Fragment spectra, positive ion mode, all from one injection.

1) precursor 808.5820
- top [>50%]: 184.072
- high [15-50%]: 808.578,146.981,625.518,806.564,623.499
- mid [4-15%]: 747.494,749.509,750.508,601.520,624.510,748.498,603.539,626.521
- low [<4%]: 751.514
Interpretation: Likely formula C46H82NO8P ([M+H]+, ion C46H83NO8P+). Class: Glycerophospholipids. A better scan would help confirm this. Confidence 0.72. It comes off at 11.4 min.

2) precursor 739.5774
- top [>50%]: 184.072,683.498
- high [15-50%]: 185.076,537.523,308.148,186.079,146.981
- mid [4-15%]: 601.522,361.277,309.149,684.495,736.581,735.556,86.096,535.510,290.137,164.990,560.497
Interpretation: Ion formula probably C42H80N2O6P+. A better scan would help confirm this. It comes off at 11.2 min.

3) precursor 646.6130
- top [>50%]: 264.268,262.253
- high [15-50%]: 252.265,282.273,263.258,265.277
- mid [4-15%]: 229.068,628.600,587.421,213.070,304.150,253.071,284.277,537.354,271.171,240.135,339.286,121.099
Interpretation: Fragments: 628.600 C42H78NO2+, 339.286 C21H39O3+, 264.268 C18H34N+, 252.265 C17H34N+, 121.099 C9H13+. Probably Cer 42:3;O2, C42H79NO3, as [M+H]+. It comes off at 11.1 min.

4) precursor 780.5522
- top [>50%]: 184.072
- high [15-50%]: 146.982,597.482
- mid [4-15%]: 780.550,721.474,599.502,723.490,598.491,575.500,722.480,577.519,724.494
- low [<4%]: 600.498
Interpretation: Peaks explained: 723.490 C39H73NaO8P+, 721.474 C39H71NaO8P+, 599.502 C39H67O4+. Ion formula probably C42H80NNaO8P+. Class: Glycerophospholipids. Confidence 0.62. It comes off at 11.4 min.

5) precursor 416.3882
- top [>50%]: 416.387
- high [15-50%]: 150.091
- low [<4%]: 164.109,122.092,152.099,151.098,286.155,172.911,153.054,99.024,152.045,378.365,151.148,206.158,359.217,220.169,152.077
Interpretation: Ion formula probably C28H50NO+. A better scan would help confirm this. Confidence 0.78. It comes off at 11.1 min.

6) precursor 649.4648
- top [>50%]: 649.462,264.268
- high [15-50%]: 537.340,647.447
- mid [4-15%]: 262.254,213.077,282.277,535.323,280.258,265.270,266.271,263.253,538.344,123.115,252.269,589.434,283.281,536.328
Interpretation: Ion formula probably C38H65O8+. A better scan would help confirm this. It comes off at 11.2 min.

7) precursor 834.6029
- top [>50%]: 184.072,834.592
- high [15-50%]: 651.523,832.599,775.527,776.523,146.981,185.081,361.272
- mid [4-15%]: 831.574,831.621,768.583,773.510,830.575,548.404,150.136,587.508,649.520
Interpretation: Probably PC 40:6, C48H84NO8P, as [M+H]+. A better scan would help confirm this. Confidence 0.83. It comes off at 11.3 min.

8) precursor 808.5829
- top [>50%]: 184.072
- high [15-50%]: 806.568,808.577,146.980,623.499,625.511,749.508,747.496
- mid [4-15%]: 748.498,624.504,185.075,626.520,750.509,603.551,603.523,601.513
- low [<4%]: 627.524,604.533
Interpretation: Main product ions: 749.508 C41H75NaO8P+, 146.980 C2H5NaO4P+. Ion formula probably C44H84NNaO8P+. Class: Glycerophospholipids. Confidence 0.52. It comes off at 11.2 min.

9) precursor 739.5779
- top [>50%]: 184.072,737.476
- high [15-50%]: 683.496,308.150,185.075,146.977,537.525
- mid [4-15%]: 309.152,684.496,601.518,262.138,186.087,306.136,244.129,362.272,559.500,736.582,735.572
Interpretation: Ion formula probably C42H80N2O6P+. A better scan would help confirm this. It comes off at 11.3 min.

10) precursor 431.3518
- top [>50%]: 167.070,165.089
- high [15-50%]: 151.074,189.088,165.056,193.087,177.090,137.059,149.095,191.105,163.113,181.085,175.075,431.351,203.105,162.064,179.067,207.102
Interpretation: Ion formula probably C28H47O3+. A better scan would help confirm this. It comes off at 11.0 min.

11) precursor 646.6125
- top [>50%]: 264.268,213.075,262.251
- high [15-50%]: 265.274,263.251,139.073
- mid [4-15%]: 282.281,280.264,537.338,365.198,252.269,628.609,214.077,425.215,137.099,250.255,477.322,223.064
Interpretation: Ion formula C42H80NO3+; adduct and structure open. It comes off at 11.1 min.

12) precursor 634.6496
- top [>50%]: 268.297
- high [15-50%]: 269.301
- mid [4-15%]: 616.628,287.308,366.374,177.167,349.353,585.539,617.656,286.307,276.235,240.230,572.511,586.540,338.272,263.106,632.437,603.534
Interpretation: Peaks explained: 286.307 C18H40NO+, 268.297 C18H38N+. Likely formula C42H83NO2 ([M+H]+, ion C42H84NO2+). Confidence 0.72. It comes off at 11.5 min.

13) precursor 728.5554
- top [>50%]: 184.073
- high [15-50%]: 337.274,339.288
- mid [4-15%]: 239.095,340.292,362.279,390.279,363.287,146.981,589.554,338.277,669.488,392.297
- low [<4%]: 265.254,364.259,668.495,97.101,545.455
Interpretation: Ion formula C41H79NO7P+; adduct and structure open. Class: Glycerophospholipids. A better scan would help confirm this. Confidence 0.96. It comes off at 11.1 min.

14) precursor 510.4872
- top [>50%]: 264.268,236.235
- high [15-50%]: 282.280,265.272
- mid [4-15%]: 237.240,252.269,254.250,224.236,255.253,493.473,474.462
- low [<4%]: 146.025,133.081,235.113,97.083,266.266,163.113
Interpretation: A weak lead: Cer 32:1;O2, C32H63NO3, [M+H]+. A better scan would help confirm this. Confidence 0.65. It comes off at 11.4 min.

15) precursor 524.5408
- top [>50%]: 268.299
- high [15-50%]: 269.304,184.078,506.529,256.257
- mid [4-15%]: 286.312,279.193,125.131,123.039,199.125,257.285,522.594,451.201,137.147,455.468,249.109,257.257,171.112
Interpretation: Main product ions: 268.299 C18H38N+, 125.131 C9H17+. Ion formula probably C34H70NO2+. It comes off at 11.5 min.

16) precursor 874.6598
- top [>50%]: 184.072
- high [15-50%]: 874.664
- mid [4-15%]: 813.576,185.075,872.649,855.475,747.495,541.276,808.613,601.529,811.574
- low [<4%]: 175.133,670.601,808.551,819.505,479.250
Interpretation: Ion formula probably C50H94NNaO7P+. This ion alone may not settle the call. Confidence 0.55. It comes off at 11.2 min.

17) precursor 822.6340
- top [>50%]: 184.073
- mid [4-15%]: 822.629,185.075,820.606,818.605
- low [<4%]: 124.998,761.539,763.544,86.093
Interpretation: Probably PC O-40:5, C48H88NO7P, as [M+H]+. A better scan would help confirm this. Confidence 0.83. It comes off at 11.3 min.

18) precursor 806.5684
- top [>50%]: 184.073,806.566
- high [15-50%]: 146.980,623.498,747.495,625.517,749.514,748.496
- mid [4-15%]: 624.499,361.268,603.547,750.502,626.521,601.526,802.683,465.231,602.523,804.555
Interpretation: Fragments: 750.502 C42H73NO8P+, 603.547 C43H71O+, 601.526 C36H74O4P+. Likely formula C46H80NO8P ([M+H]+, ion C46H81NO8P+). Class: Glycerophospholipids. Confidence 0.88. It comes off at 11.0 min.

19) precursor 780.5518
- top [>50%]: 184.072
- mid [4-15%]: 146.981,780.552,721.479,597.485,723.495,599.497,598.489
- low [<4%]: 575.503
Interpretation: Fragments: 597.485 C39H65O4+, 146.981 C2H5NaO4P+. Ion formula probably C42H80NNaO8P+. Class: Glycerophospholipids. Confidence 0.62. It comes off at 10.9 min.

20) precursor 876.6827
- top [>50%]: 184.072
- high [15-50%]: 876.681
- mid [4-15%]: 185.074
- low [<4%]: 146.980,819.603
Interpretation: Likely formula C52H94NO7P ([M+H]+, ion C52H95NO7P+). Confidence 0.85. It comes off at 11.1 min.

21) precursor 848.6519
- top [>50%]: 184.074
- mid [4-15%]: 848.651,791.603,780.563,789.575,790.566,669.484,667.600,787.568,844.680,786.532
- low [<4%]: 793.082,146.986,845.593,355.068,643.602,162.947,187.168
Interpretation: Main product ions: 790.566 C46H81NO7P+, 789.575 C47H82O7P+. Likely formula C50H90NO7P ([M+H]+, ion C50H91NO7P+). Class: Glycerophospholipids. Confidence 0.75. It comes off at 11.2 min.

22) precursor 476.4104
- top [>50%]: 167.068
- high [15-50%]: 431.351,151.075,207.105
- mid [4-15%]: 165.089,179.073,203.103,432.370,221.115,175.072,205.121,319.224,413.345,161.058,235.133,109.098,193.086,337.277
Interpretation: Ion formula probably C30H54NO3+. A better scan would help confirm this. Confidence 0.79. It comes off at 11.0 min.

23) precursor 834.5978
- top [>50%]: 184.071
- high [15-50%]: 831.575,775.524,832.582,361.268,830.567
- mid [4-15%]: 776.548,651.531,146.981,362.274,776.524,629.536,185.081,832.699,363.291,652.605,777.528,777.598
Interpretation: Fragments: 776.548 C45H79NO7P+, 775.524 C45H76O8P+. Probably PC 40:6, C48H84NO8P, as [M+H]+. Confidence 0.75. It comes off at 11.2 min.

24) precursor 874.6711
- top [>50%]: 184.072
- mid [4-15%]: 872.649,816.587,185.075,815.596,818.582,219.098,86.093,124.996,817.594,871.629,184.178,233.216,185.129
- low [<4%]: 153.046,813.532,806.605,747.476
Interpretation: Probably PC O-44:7, C52H92NO7P, as [M+H]+. A better scan would help confirm this. Confidence 0.79. It comes off at 11.1 min.

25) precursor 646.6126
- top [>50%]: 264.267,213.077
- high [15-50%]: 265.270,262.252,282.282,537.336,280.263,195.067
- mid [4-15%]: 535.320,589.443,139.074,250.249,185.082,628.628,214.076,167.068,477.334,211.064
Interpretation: Peaks explained: 280.263 C18H34NO+, 264.267 C18H34N+, 262.252 C18H32N+, 167.068 C9H11O3+, 139.074 C8H11O2+. Probably Cer 42:3;O2, C42H79NO3, as [M+H]+. It comes off at 11.2 min.

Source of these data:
Species: Homo sapiens
MS platform: maXis
Clinical group: cystic fibrosis
Material: sputum
Extract: ethyl acetate and methanol
Method: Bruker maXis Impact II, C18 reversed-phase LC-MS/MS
Title: Longitudinal CF Sputum Samples
